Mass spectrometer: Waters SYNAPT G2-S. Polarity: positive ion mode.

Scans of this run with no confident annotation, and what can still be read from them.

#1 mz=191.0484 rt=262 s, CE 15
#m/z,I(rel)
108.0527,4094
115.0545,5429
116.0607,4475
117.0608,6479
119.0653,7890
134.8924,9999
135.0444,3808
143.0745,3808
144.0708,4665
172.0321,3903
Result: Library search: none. No confident formula. Small ions: 115.0545 C9H7+.

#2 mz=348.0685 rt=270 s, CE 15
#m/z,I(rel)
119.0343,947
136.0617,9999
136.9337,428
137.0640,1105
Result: Likely adenosine 5'-monophosphate, Nc1ncnc2c1ncn2C1OC(COP(=O)(O)O)C(O)C1O or a close isomer (C10H14N5O7P, [M+H]+). Confidence 0.80.
Chance of each structure for C10H14N5O7P [M+H]+: 27% adenosine 5'-monophosphate, Nc1ncnc2c1ncn2C1OC(COP(=O)(O)O)C(O)C1O; 5% 3'-AMP, Nc1ncnc2c1ncn2C1OC(CO)C(OP(=O)(O)O)C1O; 4% 2'-Adenylic acid, Nc1ncnc2c1ncn2C1OC(CO)C(O)C1OP(=O)(O)O; 64% other
Fragment ions: 119.0343: C4H7O4+; 136.0617: C5H6N5+

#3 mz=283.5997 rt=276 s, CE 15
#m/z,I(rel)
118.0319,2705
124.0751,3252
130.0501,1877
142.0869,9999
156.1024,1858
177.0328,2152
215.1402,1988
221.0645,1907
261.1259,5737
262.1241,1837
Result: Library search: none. No confident formula.

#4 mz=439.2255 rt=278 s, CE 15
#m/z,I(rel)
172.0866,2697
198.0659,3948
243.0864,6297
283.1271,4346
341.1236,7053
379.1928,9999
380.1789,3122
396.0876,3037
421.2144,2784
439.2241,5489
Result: The ion is C17H32N6NaO6+. Another ion of the same compound would help confirm this. The spectrum may be mixed.

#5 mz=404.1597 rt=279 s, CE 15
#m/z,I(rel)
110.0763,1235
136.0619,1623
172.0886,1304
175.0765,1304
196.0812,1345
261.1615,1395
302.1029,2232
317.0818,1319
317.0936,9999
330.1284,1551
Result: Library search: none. No confident formula.

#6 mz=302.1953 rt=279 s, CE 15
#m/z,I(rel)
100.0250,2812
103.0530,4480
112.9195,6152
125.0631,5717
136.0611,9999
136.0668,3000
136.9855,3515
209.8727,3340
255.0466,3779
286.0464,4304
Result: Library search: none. No confident formula.

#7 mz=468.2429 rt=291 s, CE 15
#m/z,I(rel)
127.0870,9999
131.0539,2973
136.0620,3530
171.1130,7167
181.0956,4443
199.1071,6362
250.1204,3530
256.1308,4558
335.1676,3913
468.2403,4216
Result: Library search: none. No confident formula. Small ions: 136.0620 C5H6N5+, 127.0870 C6H11N2O+. Commonly read as 136.0620 (protonated adenine), though other structures fit.

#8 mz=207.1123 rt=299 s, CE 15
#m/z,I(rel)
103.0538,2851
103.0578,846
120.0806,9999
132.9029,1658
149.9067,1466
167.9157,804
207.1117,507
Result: Best ion formula, uncertain: C11H15N2O2+. Likely class: Carboxylic acids and derivatives. Confidence 0.62.
Fragment ions: 103.0538: C8H7+; 120.0806: C8H10N+ (loss of C3H5NO2); 207.1117: precursor

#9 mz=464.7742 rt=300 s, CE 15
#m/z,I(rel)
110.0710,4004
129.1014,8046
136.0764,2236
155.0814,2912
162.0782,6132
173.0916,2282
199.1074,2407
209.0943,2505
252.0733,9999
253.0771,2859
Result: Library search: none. No confident formula. Small ions: 173.0916 C7H13N2O3+, 136.0764 C8H10NO+, 110.0710 C5H8N3+. Commonly read as 136.0764 (tyrosine immonium), 110.0710 (histidine immonium), though other structures fit. The spectrum may be mixed.

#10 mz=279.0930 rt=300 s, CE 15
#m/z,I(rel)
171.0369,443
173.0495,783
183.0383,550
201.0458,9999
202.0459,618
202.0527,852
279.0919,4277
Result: Likely Triphenylphosphine oxide, O=P(c1ccccc1)(c1ccccc1)c1ccccc1 (C18H15OP, [M+H]+). Likely class: Benzene and substituted derivatives. Confidence 0.71.
Chance of each structure for C18H15OP [M+H]+: 71% Triphenylphosphine oxide, O=P(c1ccccc1)(c1ccccc1)c1ccccc1; 29% other
Fragment ions: 201.0458: C12H10OP+ (*P(=O)(c1ccccc1)c1ccccc1); 279.0919: precursor

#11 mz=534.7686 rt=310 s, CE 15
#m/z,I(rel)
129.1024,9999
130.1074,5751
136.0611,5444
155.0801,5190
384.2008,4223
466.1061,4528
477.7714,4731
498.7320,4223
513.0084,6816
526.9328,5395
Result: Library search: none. No confident formula. Small ions: 129.1024 C6H13N2O+. The spectrum may be mixed.

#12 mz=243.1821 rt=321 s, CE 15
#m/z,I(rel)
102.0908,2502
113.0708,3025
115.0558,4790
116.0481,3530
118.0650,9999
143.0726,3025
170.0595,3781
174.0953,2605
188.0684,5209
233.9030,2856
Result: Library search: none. No confident formula. Small ions: 113.0708 C5H9N2O+.

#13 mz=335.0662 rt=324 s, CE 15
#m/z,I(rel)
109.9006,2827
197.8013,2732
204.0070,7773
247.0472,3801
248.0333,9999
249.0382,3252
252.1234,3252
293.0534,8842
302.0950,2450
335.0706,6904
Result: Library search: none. No confident formula.

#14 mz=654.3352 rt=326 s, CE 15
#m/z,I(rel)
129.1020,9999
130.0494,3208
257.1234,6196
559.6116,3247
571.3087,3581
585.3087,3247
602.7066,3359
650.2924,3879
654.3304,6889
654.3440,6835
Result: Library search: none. No confident formula. Small ions: 130.0494 C5H8NO3+. The spectrum may be mixed.

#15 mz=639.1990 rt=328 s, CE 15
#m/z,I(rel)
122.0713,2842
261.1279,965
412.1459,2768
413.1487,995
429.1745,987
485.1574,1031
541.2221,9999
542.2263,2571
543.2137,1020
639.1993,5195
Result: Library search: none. No confident formula. Small ions: 122.0713 C6H8N3+. The spectrum may be mixed.
